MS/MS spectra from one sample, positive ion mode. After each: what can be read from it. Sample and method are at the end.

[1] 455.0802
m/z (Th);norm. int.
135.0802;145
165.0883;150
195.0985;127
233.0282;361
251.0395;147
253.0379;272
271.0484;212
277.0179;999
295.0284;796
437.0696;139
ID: Precursor loses H2O to 437.0696. Small ions: 135.0802 C9H11O+. tR 170 s.

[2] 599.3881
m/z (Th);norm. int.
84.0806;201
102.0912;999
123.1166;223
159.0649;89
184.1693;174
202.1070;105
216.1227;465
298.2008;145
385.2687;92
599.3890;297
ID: Tentative formulas, best first: C31H55N2O9+ (score 0.58, explains 95%). Under C31H55N2O9+: peaks explained: 385.2687 C20H37N2O5+, 298.2008 C16H28NO4+, 216.1227 C10H18NO4+, 202.1070 C9H16NO4+, 184.1693 C11H22NO+, 159.0649 C7H11O4+, 123.1166 C9H15+, 102.0912 C5H12NO+, 84.0806 C5H10N+. tR 174 s.

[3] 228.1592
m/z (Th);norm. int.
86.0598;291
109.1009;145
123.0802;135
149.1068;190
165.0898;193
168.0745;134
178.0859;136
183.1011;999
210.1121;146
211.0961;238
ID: Best ion formula, uncertain: C12H22NO3+. Estimated probability 0.89. tR 175 s.
Peak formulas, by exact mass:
- 86.0598 = C4H8NO+
- 109.1009 = C8H13+
- 123.0802 = C8H11O+
- 165.0898 = C10H13O2+ loss of C2H9NO
- 183.1011 = C10H15O3+ loss of C2H7N

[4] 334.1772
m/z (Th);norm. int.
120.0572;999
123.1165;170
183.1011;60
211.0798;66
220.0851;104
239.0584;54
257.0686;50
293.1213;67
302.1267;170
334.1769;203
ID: Likely formula C16H28ClNO4 ([M+H]+, ion C16H29ClNO4+). This scan alone may not settle the call. Estimated probability 0.71. tR 178 s.
Chance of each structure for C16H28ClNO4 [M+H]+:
- CC1(C)CC(OC(=O)CCCC(=O)O)CC(C)(C)N1CCCl (in silico): 0.10
- something else: 0.90
Peak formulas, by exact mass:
- 120.0572 = C5H11ClN+
- 123.1165 = C9H15+
- 183.1011 = C10H15O3+
- 302.1267 = C15H23ClO4+•
- 334.1769 = precursor

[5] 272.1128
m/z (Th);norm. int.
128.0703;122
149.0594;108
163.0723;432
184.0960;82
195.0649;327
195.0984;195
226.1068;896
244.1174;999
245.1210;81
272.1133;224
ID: Best ion formula, uncertain: C12H18NO6+. This scan alone may not settle the call. Estimated probability 0.85. tR 178 s.
Peak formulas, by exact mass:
- 128.0703 = C6H10NO2+
- 149.0594 = C9H9O2+
- 184.0960 = C9H14NO3+ loss of C3H4O3
- 195.0649 = C10H11O4+ loss of C2H7NO2
- 226.1068 = C11H16NO4+ loss of CH2O2
- 244.1174 = C11H18NO5+ loss of CO
- 272.1133 = precursor

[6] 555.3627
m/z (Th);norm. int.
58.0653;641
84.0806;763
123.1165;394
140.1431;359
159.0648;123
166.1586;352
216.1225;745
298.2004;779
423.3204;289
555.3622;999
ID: Likely formula C29H50N2O8 ([M+H]+, ion C29H51N2O8+). Estimated probability 0.90. tR 179 s.
Peak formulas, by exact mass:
- 58.0653 = C3H8N+
- 84.0806 = C5H10N+
- 123.1165 = C9H15+
- 140.1431 = C9H18N+
- 159.0648 = C7H11O4+
- 166.1586 = C11H20N+
- 216.1225 = C10H18NO4+
- 298.2004 = C16H28NO4+
- 423.3204 = C24H43N2O4+
- 555.3622 = precursor

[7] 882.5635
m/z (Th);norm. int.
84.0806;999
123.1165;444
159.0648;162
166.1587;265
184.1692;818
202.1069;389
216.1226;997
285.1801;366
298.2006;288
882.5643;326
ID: Small ions: 166.1587 C11H20N+, 159.0648 C7H11O4+, 123.1165 C9H15+, 84.0806 C5H10N+. Possible markers: 84.0806 (lysine or pipecolate immonium). tR 180 s.

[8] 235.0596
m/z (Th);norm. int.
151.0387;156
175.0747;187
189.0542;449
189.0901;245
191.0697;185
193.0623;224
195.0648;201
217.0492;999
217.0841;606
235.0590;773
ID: Likely formula C12H10O5 ([M+H]+, ion C12H11O5+). Estimated probability 0.77. tR 181 s.
Peak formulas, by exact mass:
- 151.0387 = C8H7O3+ loss of C4H4O2
- 189.0542 = C11H9O3+ loss of CH2O2
- 191.0697 = C11H11O3+ loss of CO2
- 217.0492 = C12H9O4+ loss of H2O
- 235.0590 = precursor

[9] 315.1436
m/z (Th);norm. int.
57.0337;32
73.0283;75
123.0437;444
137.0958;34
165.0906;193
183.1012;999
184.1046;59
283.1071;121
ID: Best ion formula, uncertain: C15H23O7+. Estimated probability 0.54. tR 181 s.
Chance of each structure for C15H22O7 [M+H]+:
- CC(CCc1ccc(O)cc1O)OC1OCC(O)C(O)C1O: 0.11
- CC1=CC(=O)OC2CC(OC3OCC(O)C(O)C3O)CCC12: 0.03
- something else: 0.86
Peak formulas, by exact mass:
- 73.0283 = C3H5O2+
- 123.0437 = C7H7O2+
- 165.0906 = C10H13O2+
- 183.1012 = C10H15O3+

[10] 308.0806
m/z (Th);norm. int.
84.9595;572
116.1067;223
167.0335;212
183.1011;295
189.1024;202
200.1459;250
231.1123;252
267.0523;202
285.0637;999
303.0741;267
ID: Small ions: 116.1067 C6H14NO+. tR 182 s.

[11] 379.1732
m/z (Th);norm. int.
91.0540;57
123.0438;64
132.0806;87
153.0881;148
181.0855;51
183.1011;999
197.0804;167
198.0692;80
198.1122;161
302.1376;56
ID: Likely formula C20H26O7 ([M+H]+, ion C20H27O7+). Estimated probability 0.71. tR 183 s.
Chance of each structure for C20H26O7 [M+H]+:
- CC(=O)CC1CCCC=CC(=O)OC(CC(C)=O)CCC(=O)C=CC(=O)O1 (in silico): 0.15
- 4,7,9,9'-Tetrahydroxy-3,3'-dimethoxy-8-O-4'-neolignan, COc1cc(C(O)C(CO)Oc2ccc(CCCO)cc2OC)ccc1O: 0.05
- something else: 0.80
Peak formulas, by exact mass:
- 91.0540 = C7H7+
- 123.0438 = C7H7O2+
- 181.0855 = C10H13O3+
- 183.1011 = C10H15O3+
- 197.0804 = C10H13O4+

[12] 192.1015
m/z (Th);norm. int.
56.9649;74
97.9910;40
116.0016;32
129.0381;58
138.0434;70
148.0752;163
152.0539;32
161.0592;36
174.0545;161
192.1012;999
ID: Best ion formula, uncertain: C11H14NO2+. tR 183 s.

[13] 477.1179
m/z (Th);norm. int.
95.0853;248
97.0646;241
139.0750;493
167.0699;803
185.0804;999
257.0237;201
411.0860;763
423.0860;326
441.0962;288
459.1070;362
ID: Precursor loses H2O to 459.1070, 2 H2O to 441.0962, 3 H2O to 423.0860. Tentative formulas, best first: C26H21O9+ (score 0.75, explains 93%); C27H17N4O5+ (score 0.23, explains 93%). Under C26H21O9+: peaks explained: 459.1070 C26H19O8+, 441.0962 C26H17O7+, 423.0860 C26H15O6+, 411.0860 C25H15O6+, 167.0699 C9H11O3+, 139.0750 C8H11O2+, 97.0646 C6H9O+, 95.0853 C7H11+. tR 184 s.

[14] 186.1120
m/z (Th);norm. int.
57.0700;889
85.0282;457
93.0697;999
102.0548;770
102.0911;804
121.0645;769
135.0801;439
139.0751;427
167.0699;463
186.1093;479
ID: Ion formula C9H16NO3+; adduct and structure open. This scan alone may not settle the call. Estimated probability 0.92. tR 185 s.
Peak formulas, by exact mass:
- 57.0700 = C4H9+
- 85.0282 = C4H5O2+
- 93.0697 = C7H9+ loss of C2H7NO3
- 121.0645 = C8H9O+ loss of CH7NO2
- 139.0751 = C8H11O2+ loss of CH5NO

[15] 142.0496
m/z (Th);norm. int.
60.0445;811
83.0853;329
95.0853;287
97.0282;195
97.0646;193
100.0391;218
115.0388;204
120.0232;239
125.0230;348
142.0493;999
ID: Best ion formula, uncertain: C6H8NO3+. Estimated probability 0.81. tR 185 s.
Peak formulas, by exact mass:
- 60.0445 = C2H6NO+ loss of C4H2O2
- 97.0282 = C5H5O2+ loss of CH3NO
- 100.0391 = C4H6NO2+ loss of C2H2O
- 115.0388 = C5H7O3+ loss of HCN
- 125.0230 = C6H5O3+ loss of NH3
- 142.0493 = precursor

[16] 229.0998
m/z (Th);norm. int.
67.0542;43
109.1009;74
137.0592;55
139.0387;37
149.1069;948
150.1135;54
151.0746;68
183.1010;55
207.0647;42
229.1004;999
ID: Best ion formula, uncertain: C10H17N2O2S+. Estimated probability 0.68. tR 185 s.
Peak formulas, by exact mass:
- 67.0542 = C5H7+
- 109.1009 = C8H13+
- 137.0592 = C8H9O2+ loss of C2H8N2S
- 149.1069 = C9H13N2+ loss of CH4O2S
- 151.0746 = C9H11O2+ loss of CH6N2S
- 229.1004 = precursor

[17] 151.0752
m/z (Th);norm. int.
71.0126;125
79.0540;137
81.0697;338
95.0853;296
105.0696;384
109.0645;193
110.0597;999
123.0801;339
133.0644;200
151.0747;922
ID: Ion formula C9H11O2+; adduct and structure open. Estimated probability 0.94. tR 186 s.
Peak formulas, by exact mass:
- 71.0126 = C3H3O2+ loss of C6H8
- 79.0540 = C6H7+ loss of C3H4O2
- 81.0697 = C6H9+ loss of C3H2O2
- 95.0853 = C7H11+ loss of C2O2
- 105.0696 = C8H9+ loss of CH2O2
- 109.0645 = C7H9O+ loss of C2H2O
- 123.0801 = C8H11O+ loss of CO
- 133.0644 = C9H9O+ loss of H2O
- 151.0747 = precursor

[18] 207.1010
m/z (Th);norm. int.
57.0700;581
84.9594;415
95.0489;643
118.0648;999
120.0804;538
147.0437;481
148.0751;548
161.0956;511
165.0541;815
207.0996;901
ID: Precursor loses C3H6 to 165.0541, CH2O2 to 161.0956. Small ions: 95.0489 C6H7O+, 57.0700 C4H9+. tR 186 s.

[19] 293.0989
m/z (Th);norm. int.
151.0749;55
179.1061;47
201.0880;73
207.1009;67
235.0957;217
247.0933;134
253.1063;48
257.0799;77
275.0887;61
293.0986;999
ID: Best ion formula, uncertain: C13H18NaO6+. Estimated probability 0.63. tR 186 s.
Peak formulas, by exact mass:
- 151.0749 = C9H11O2+
- 179.1061 = C11H15O2+
- 201.0880 = C11H14NaO2+ loss of C2H4O4
- 207.1009 = C12H15O3+ loss of CH3NaO3
- 235.0957 = C13H15O4+ loss of H3NaO2
- 247.0933 = C12H16NaO4+ loss of CH2O2
- 253.1063 = C13H17O5+ loss of HNaO
- 275.0887 = C13H16NaO5+ loss of H2O
- 293.0986 = precursor

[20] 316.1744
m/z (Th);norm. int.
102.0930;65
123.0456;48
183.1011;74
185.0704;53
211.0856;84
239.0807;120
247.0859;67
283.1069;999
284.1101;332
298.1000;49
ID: Ion formula C15H26NO6+; adduct and structure open. This scan alone may not settle the call. Much of the strong signal is not assigned to this ion. tR 187 s.

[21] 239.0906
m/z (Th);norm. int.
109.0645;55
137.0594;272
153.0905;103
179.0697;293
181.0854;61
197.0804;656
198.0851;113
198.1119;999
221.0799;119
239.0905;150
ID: Likely formula C12H14O5 ([M+H]+, ion C12H15O5+). Estimated probability 0.92. tR 187 s.
Peak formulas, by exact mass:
- 109.0645 = C7H9O+
- 137.0594 = C8H9O2+
- 153.0905 = C9H13O2+ loss of C3H2O3
- 179.0697 = C10H11O3+ loss of C2H4O2
- 181.0854 = C10H13O3+ loss of C2H2O2
- 197.0804 = C10H13O4+ loss of C2H2O
- 221.0799 = C12H13O4+ loss of H2O
- 239.0905 = precursor

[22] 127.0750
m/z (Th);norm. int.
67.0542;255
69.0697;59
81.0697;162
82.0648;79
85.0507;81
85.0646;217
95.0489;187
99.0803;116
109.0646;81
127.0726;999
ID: Precursor loses CH4O to 95.0489, C2H2O to 85.0646, CH2O2 to 81.0697, C2H4O2 to 67.0542. Small ions: 109.0646 C7H9O+, 99.0803 C6H11O+, 95.0489 C6H7O+, 85.0646 C5H9O+, 82.0648 C5H8N+, 81.0697 C6H9+, 69.0697 C5H9+, 67.0542 C5H7+. tR 187 s.

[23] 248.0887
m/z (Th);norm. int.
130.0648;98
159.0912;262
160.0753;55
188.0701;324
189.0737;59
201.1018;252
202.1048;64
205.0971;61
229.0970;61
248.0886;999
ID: Best ion formula, uncertain: C11H15NNaO4+. This scan alone may not settle the call. tR 188 s.

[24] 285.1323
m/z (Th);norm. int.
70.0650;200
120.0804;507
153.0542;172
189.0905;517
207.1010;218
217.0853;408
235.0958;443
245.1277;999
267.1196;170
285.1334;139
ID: Probably not a sample metabolite as such: calcium adduct ion, CaC8H25N2O6+. Estimated probability 0.55. tR 188 s.

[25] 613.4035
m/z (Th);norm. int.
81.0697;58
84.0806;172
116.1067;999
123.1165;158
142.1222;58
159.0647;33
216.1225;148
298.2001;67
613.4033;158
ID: Best ion formula, uncertain: C32H57N2O9+. Estimated probability 0.78. tR 189 s.
Peak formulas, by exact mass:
- 81.0697 = C6H9+
- 84.0806 = C5H10N+
- 116.1067 = C6H14NO+
- 123.1165 = C9H15+
- 142.1222 = C8H16NO+
- 216.1225 = C10H18NO4+
- 298.2001 = C16H28NO4+
- 613.4033 = precursor

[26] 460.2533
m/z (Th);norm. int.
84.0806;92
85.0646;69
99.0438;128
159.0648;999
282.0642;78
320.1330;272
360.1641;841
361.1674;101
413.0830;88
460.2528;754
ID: Likely formula C22H37NO9 ([M+H]+, ion C22H38NO9+). Estimated probability 0.78. tR 189 s.
Chance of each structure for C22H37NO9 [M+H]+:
- COC(=O)CCC(=O)OCCOC(=O)CCC(=O)OCCN1C(C)(C)CC(O)CC1(C)C (in silico): 0.18
- something else: 0.82
Peak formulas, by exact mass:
- 84.0806 = C5H10N+
- 85.0646 = C5H9O+
- 99.0438 = C5H7O2+
- 159.0648 = C7H11O4+
- 320.1330 = C13H22NO8+
- 360.1641 = C16H26NO8+
- 460.2528 = precursor

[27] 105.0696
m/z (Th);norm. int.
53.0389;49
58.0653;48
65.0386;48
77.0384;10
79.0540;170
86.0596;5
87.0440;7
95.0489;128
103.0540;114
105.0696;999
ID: Ion formula C8H9+; adduct and structure open. tR 190 s.

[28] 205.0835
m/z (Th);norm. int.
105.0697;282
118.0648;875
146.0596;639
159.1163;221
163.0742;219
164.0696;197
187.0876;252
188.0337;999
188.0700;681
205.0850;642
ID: Precursor loses C2H2O to 163.0742. Small ions: 105.0697 C8H9+. tR 191 s.

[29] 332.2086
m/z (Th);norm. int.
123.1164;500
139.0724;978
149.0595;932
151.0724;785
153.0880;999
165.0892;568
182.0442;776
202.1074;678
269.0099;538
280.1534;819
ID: Small ions: 123.1164 C9H15+. tR 191 s.

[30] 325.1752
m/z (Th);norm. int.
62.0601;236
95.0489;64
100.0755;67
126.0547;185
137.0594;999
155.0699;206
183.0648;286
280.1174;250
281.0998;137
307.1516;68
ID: Best ion formula, uncertain: C16H25N2O5+. This scan alone may not settle the call. Estimated probability 0.70. tR 191 s.
Peak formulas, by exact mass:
- 62.0601 = C2H8NO+
- 95.0489 = C6H7O+
- 100.0755 = C5H10NO+
- 126.0547 = C6H8NO2+
- 137.0594 = C8H9O2+
- 155.0699 = C8H11O3+
- 183.0648 = C9H11O4+
- 280.1174 = C14H18NO5+ loss of C2H7N

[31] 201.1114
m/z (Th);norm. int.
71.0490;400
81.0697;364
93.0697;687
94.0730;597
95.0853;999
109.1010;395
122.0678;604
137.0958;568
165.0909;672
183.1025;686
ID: Likely formula C10H16O4 ([M+H]+, ion C10H17O4+). Estimated probability 0.87. tR 192 s.
Peak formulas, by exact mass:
- 71.0490 = C4H7O+
- 81.0697 = C6H9+
- 93.0697 = C7H9+
- 95.0853 = C7H11+
- 109.1010 = C8H13+ loss of C2H4O4
- 137.0958 = C9H13O+ loss of CH2O2 + H2O
- 165.0909 = C10H13O2+ loss of 2 H2O

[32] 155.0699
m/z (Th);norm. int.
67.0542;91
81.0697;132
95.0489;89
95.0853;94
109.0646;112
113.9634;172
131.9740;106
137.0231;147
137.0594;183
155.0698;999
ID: Precursor loses H2O to 137.0594, CH2O2 to 109.0646, C2H4O2 to 95.0489, C2H2O3 to 81.0697. Small ions: 109.0646 C7H9O+, 95.0853 C7H11+, 95.0489 C6H7O+, 81.0697 C6H9+, 67.0542 C5H7+. tR 192 s.

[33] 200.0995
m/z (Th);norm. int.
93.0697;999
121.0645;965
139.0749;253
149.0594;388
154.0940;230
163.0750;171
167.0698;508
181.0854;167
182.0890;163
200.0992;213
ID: Likely formula C10H14O4 ([M+H]+, ion C10H15O4+). The selected precursor is its M+1 isotope peak. Estimated probability 0.75. tR 193 s.

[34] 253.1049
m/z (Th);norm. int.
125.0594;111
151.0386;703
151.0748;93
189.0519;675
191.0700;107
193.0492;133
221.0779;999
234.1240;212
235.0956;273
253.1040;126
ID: Best ion formula, uncertain: C11H18NaO5+. Another ion of the same compound would help confirm this. Estimated probability 0.62. tR 193 s.
Peak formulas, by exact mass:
- 125.0594 = C7H9O2+
- 151.0386 = C8H7O3+
- 151.0748 = C9H11O2+
- 221.0779 = C10H14NaO4+ loss of CH4O
- 253.1040 = precursor

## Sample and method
Organism or sample type: Alternaria
Instrument: Q Exactive
Preparation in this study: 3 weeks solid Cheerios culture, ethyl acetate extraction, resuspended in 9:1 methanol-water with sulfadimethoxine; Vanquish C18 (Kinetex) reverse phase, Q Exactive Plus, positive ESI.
Time: 3 weeks
Material: fungal culture extract
Method: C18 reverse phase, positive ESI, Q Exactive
Extract: ethyl acetate
Data set: Chemical and Genetic Fungal Diversity
MassIVE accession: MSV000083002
